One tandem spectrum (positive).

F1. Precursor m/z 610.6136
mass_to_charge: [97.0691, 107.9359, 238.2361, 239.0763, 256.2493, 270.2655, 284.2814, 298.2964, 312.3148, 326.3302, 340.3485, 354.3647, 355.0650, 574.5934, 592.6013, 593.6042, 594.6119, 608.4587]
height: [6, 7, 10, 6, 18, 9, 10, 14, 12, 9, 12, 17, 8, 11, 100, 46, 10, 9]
label: [null, null, null, null, null, null, null, null, null, null, null, null, null, "C39H76NO+ (2 H2O lost)", "C39H78NO2+ (H2O lost)", null, null, null]
Identity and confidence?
Tentative composition C39H80NO3+. Eluted at 9.1 min.

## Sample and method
Organism: Cyanobacteria
Acquired on: maXis
Sample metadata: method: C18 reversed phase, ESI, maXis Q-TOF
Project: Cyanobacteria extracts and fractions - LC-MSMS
